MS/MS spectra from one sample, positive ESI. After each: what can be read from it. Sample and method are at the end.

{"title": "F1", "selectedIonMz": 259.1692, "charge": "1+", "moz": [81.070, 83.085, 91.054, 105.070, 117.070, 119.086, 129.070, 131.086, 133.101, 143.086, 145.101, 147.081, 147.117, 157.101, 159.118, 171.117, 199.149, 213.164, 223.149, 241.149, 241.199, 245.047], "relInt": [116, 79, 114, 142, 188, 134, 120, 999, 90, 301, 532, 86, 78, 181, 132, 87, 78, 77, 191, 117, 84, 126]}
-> Neutral losses: 2 H2O to 223.149. Candidate ion formulas, none certain: C17H23O2+ (80% of fragment height). Assuming C17H23O2+: peaks explained: 223.149 C17H19+, 213.164 C16H21+, 199.149 C15H19+, 171.117 C13H15+, 159.118 C12H15+, 157.101 C12H13+, 147.117 C11H15+, 147.081 C10H11O+, 145.101 C11H13+, 143.086 C11H11+, 133.101 C10H13+, 131.086 C10H11+, 129.070 C10H9+, 119.086 C9H11+, 117.070 C9H9+, 105.070 C8H9+, 91.054 C7H7+, 83.085 C6H11+, 81.070 C6H9+. Retention time: 10.0 min. CE 32.

{"title": "F2", "selectedIonMz": 349.2008, "charge": "1+", "moz": [81.070, 91.054, 93.070, 95.085, 131.086, 143.086, 145.101, 157.101, 159.117, 161.097, 171.117, 187.111, 201.128, 259.169, 271.209, 281.188, 289.215, 295.170, 299.200, 313.179, 317.211, 331.156], "relInt": [271, 157, 186, 187, 237, 171, 276, 155, 235, 164, 173, 154, 178, 222, 284, 173, 183, 205, 999, 319, 962, 505], "assignment": ["C6H9+", "C7H7+", "C7H9+", "C7H11+", "C10H11+", "C11H11+", "C11H13+", "C12H13+", "C12H15+", "C11H13O+", "C13H15+", "", "C14H17O+", "C17H23O2+ (loss of C3H6O3)", "", "", "", "C20H23O2+ (loss of 3 H2O)", "", "", "", ""]}
-> C20H29O5+; most likely C20H28O5 as [M+H]+. No structure assigned. The spectrum may be mixed. Retention time: 10.0 min. CE 32.

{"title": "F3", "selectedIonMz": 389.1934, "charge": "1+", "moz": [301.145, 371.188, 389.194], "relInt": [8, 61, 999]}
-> Ion formula C20H30NaO6+; adduct and structure open. A better scan would help confirm this. Retention time: 10.0 min. CE 32.

{"title": "F4", "selectedIonMz": 763.4613, "charge": "1+", "moz": [339.183, 357.192, 375.202, 393.220], "relInt": [37, 70, 175, 999], "assignment": ["", "C18H29O7+", "C18H31O8+", ""]}
-> Ion formula C40H68NaO12+; adduct and structure open. A better scan would help confirm this. Retention time: 10.0 min. CE 32.
Possible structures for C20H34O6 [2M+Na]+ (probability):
TXB2, CCCCCC(O)C=CC1OC(O)CC(O)C1CC=CCCCC(=O)O (30%)
19R-Hydroxy-PGE1, CC(O)CCCC(O)C=CC1C(O)CC(=O)C1CCCCCCC(=O)O (9%)
other (61%)

{"title": "F5", "selectedIonMz": 486.2830, "charge": "1+", "moz": [54.029, 139.073, 241.119, 326.209, 339.196, 357.204, 370.199, 424.282, 442.292, 468.270, 486.283], "relInt": [28, 189, 90, 524, 112, 285, 225, 489, 890, 60, 999], "assignment": ["", "C6H12NaO2+", "", "C19H29NNaO2+", "", "C20H30NaO4+", "C20H29NNaO4+", "C25H39NNaO3+ (loss of CH2O3)", "C25H41NNaO4+ (loss of CO2)", "", "C26H41NNaO6+ (precursor)"]}
-> C26H41NNaO6+; most likely C26H41NO6 as [M+Na]+. No structure assigned. Retention time: 10.0 min. CE 32.

{"title": "F6", "selectedIonMz": 405.2246, "charge": "1+", "moz": [239.058, 261.081, 265.077, 303.156, 317.098, 335.109, 353.109, 361.111, 369.127, 373.198, 373.307, 387.141], "relInt": [46, 34, 41, 244, 161, 312, 71, 36, 75, 999, 41, 328], "assignment": ["", "", "", "C16H24NaO4+", "", "", "", "", "", "C20H30NaO5+ (loss of CH4O)", "", ""]}
-> Tentative composition C21H34NaO6+. Retention time: 10.0 min. CE 32.

{"title": "F7", "selectedIonMz": 500.3008, "charge": "1+", "moz": [81.070, 84.082, 91.054, 99.080, 105.070, 120.081, 233.070, 235.160, 236.166, 324.198, 338.209, 341.246, 362.338, 370.202, 384.217, 436.293, 454.297, 482.295, 500.301], "relInt": [55, 14, 13, 14, 25, 53, 16, 25, 26, 28, 67, 12, 14, 14, 209, 22, 55, 40, 999], "assignment": ["C6H9+", "C5H10N+", "C7H7+", "C6H11O+", "C8H9+", "C8H10N+", "", "", "C14H22NO2+", "", "C19H30O5+•", "", "", "C22H28NO4+", "C23H30NO4+", "", "C28H40NO4+ (loss of CH2O2)", "", "C29H42NO6+ (precursor)"]}
-> C29H42NO6+; most likely C29H41NO6 as [M+H]+. No structure assigned. Retention time: 10.0 min. CE 32.

{"title": "F8", "selectedIonMz": 351.2164, "charge": "1+", "moz": [81.070, 93.070, 95.086, 105.070, 119.085, 131.086, 143.085, 145.101, 157.102, 171.117, 199.112, 217.122, 223.101, 257.157, 263.202, 287.202, 297.185, 301.111, 315.195, 319.121, 333.207, 337.131], "relInt": [239, 202, 234, 198, 194, 198, 179, 225, 174, 193, 183, 211, 185, 214, 254, 221, 539, 237, 880, 921, 563, 999], "assignment": ["C6H9+", "C7H9+", "C7H11+", "C8H9+", "C9H11+", "C10H11+", "C11H11+", "C11H13+", "C12H13+", "C13H15+", "", "C14H17O2+", "", "", "C17H27O2+ (loss of C3H4O3)", "", "C20H25O2+ (loss of 3 H2O)", "", "C20H27O3+ (loss of 2 H2O)", "", "C20H29O4+ (loss of H2O)", ""]}
-> Ion formula C20H31O5+; adduct and structure open. Retention time: 10.1 min. CE 32.
Possible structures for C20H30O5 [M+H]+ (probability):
CC1(C)CCCC2(C)C1CCC1(CO)OC(C3=CC(=O)OC3O)CC12 (8%)
CC1C2=CC(=O)OC2(O)CC2C1C(O)CC1C(C)(CO)CCCC21C (5%)
other (87%)

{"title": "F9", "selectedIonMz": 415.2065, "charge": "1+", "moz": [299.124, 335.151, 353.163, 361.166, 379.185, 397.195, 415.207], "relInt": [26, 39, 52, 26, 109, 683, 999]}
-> Neutral losses: H2O to 397.195, 2 H2O to 379.185. Retention time: 10.0 min. CE 32.

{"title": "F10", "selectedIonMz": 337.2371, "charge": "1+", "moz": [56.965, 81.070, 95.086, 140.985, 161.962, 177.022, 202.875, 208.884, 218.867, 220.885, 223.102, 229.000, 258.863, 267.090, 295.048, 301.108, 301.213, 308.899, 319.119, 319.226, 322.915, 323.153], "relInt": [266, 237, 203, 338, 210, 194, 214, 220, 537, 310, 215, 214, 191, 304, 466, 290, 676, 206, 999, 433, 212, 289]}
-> C20H33O4+; most likely C20H32O4 as [M+H]+. No structure assigned. Much of the strong signal is not assigned to this ion. The spectrum may be mixed. Retention time: 10.1 min. CE 32.

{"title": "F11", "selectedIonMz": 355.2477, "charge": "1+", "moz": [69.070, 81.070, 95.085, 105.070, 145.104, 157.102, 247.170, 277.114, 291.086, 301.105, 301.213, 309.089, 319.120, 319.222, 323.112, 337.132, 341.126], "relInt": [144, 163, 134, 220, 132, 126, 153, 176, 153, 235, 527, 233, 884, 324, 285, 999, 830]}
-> Ion formula C20H35O5+; adduct and structure open. A better scan would help confirm this. Much of the strong signal is not assigned to this ion. Retention time: 10.1 min. CE 32.

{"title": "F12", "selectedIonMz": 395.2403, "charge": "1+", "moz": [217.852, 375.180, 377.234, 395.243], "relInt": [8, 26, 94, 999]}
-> Ion formula C20H36NaO6+; adduct and structure open. A better scan would help confirm this. Retention time: 10.1 min. CE 32.

{"title": "F13", "selectedIonMz": 245.1536, "charge": "1+", "moz": [81.070, 91.054, 93.070, 95.086, 105.070, 117.070, 119.086, 129.070, 131.086, 133.101, 143.086, 145.101, 147.081, 147.117, 157.101, 159.117, 171.117, 175.112, 185.133, 187.148, 199.148, 227.182], "relInt": [274, 339, 275, 329, 479, 379, 545, 291, 566, 706, 311, 693, 315, 552, 325, 403, 387, 240, 390, 827, 224, 999], "assignment": ["C6H9+", "C7H7+", "C7H9+", "C7H11+", "C8H9+", "C9H9+", "C9H11+", "C10H9+", "C10H11+", "C10H13+", "C11H11+", "C11H13+", "C10H11O+ (loss of C6H10O)", "C11H15+ (loss of C5H6O2)", "C12H13+ (loss of C4H8O2)", "C12H15+ (loss of C4H6O2)", "C13H15+ (loss of C3H6O2)", "C12H15O+ (loss of C4H6O)", "C14H17+ (loss of C2H4O2)", "C14H19+ (loss of C2H2O2)", "C15H19+ (loss of CH2O2)", ""]}
-> Ion formula C16H21O2+; adduct and structure open. The spectrum may be mixed. Retention time: 10.0 min. CE 32.

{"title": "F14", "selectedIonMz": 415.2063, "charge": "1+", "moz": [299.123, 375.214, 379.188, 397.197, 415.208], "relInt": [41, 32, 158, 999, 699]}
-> Neutral losses: H2O to 397.197. Retention time: 9.9 min. CE 32.

{"title": "F15", "selectedIonMz": 299.1100, "charge": "1+", "moz": [81.070, 93.070, 95.085, 105.070, 129.070, 131.086, 143.086, 145.102, 155.085, 157.101, 159.117, 171.117, 183.116, 185.131, 187.113, 197.132, 201.127, 211.058, 271.079, 271.206, 281.189, 299.110], "relInt": [20, 24, 20, 19, 26, 31, 45, 30, 17, 31, 32, 59, 37, 24, 21, 18, 56, 51, 25, 17, 77, 999], "assignment": ["C6H9+", "C7H9+", "C7H11+", "C8H9+", "C10H9+", "C10H11+", "C11H11+", "C11H13+", "C12H11+", "C12H13+", "", "", "", "", "", "", "", "C8H12NaO5+ (loss of C4H8O2)", "C10H16NaO7+ (loss of C2H4)", "", "", "C12H20NaO7+ (precursor)"]}
-> Tentative composition C12H20NaO7+. Retention time: 10.0 min. CE 32.

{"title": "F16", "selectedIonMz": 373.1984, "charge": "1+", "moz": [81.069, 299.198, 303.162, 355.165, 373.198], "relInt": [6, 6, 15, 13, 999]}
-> Tentative composition C20H30NaO5+. Retention time: 9.9 min. CE 32.

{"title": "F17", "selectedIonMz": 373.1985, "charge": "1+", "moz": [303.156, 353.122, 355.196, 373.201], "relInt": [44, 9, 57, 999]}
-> Ion formula C20H30NaO5+; adduct and structure open. Retention time: 10.0 min. CE 32.

{"title": "F18", "selectedIonMz": 257.1898, "charge": "1+", "moz": [81.070, 84.960, 117.070, 129.071, 131.087, 143.087, 145.101, 155.087, 157.101, 159.082, 159.118, 169.101, 183.117, 197.133, 200.922, 211.148, 216.915, 224.920, 229.076, 239.181, 242.929, 243.091], "relInt": [116, 244, 140, 206, 290, 332, 288, 153, 340, 169, 431, 140, 150, 278, 124, 172, 192, 184, 200, 188, 999, 123], "assignment": ["C6H9+", "", "C9H9+", "C10H9+", "C10H11+", "C11H11+", "C11H13+", "", "C12H13+", "", "C12H15+ (loss of C6H10O)", "C13H13+ (loss of C5H12O)", "C14H15+ (loss of C4H10O)", "C15H17+ (loss of C3H8O)", "", "C16H19+ (loss of C2H6O)", "", "", "", "", "", ""]}
-> Ion formula C18H25O+; adduct and structure open. This ion alone may not settle the call. Retention time: 10.0 min. CE 32.

{"title": "F19", "selectedIonMz": 297.1848, "charge": "1+", "moz": [125.097, 129.070, 143.086, 155.085, 169.102, 171.119, 181.101, 183.117, 185.097, 195.117, 199.111, 221.133, 237.165, 239.144, 251.180, 261.160, 265.018, 267.001, 279.173, 281.051, 283.029, 297.185], "relInt": [40, 38, 53, 59, 80, 42, 54, 50, 73, 62, 100, 56, 38, 73, 38, 55, 63, 51, 163, 129, 223, 999], "assignment": ["C8H13O+", "C10H9+", "C11H11+", "C12H11+", "C13H13+", "", "C14H13+", "C14H15+", "C13H13O+", "C15H15+", "C14H15O+ (loss of C6H10O)", "C17H17+ (loss of C3H8O2)", "C18H21+ (loss of C2H4O2)", "C17H19O+ (loss of C3H6O)", "C19H23+ (loss of CH2O2)", "", "", "", "", "", "", "C20H25O2+ (precursor)"]}
-> Tentative composition C20H25O2+. Retention time: 10.0 min. CE 32.

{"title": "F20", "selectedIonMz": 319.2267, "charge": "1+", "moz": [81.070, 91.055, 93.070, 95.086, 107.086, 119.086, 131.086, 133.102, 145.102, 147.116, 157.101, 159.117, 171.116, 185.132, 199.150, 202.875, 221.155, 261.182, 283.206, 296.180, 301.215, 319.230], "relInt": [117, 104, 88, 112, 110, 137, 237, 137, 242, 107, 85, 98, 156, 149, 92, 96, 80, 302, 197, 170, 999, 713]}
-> Neutral losses: H2O to 301.215, 2 H2O to 283.206. Small ions: 159.117 C12H15+, 133.102 C10H13+, 119.086 C9H11+, 107.086 C8H11+, 95.086 C7H11+, 93.070 C7H9+, 91.055 C7H7+, 81.070 C6H9+. Retention time: 10.1 min. CE 32.

{"title": "F21", "selectedIonMz": 299.2005, "charge": "1+", "moz": [81.070, 93.070, 95.086, 117.071, 129.071, 131.086, 143.085, 145.102, 155.086, 157.101, 159.117, 169.102, 171.116, 183.116, 185.131, 201.128, 211.059, 263.180, 271.079, 271.207, 281.192, 299.201], "relInt": [36, 41, 42, 37, 61, 60, 92, 47, 42, 72, 81, 36, 107, 63, 71, 111, 65, 38, 47, 45, 149, 999], "assignment": ["C6H9+", "C7H9+", "C7H11+", "C9H9+", "C10H9+", "C10H11+", "C11H11+", "C11H13+", "C12H11+", "C12H13+", "C12H15+", "C13H13+", "", "", "", "C14H17O+ (loss of C6H10O)", "", "C20H23+ (loss of 2 H2O)", "", "", "", "C20H27O2+ (precursor)"]}
-> Ion formula C20H27O2+; adduct and structure open. The spectrum may be mixed. Retention time: 10.0 min. CE 32.
Possible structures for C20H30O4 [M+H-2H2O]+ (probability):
Prostaglandin J2, CCCCCC(O)C=CC1C(=O)C=CC1CC=CCCCC(=O)O (12%)
other (88%)

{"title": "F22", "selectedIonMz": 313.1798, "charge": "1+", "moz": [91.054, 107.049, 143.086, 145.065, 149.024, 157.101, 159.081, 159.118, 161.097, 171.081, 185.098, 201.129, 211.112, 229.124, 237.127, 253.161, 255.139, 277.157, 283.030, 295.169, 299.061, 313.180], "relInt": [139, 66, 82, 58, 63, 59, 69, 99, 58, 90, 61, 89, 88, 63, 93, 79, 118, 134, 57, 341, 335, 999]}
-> Neutral losses: H2O to 295.169. Small ions: 157.101 C12H13+, 143.086 C11H11+, 107.049 C7H7O+, 91.054 C7H7+. Possible markers: 91.054 (benzyl or tropylium). Retention time: 10.0 min. CE 32.

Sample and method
MS platform: Thermo Q Exactive HF-X Orbitrap
Study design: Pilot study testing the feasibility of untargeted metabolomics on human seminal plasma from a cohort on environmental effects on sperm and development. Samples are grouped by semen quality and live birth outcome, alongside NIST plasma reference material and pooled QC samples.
Run type: pooled QC
Run details: chromatography: Reversed phase; Acquity UPLC HSS T3 C18 (100 x 2.1mm, 1.8um); material: Seminal plasma
Title: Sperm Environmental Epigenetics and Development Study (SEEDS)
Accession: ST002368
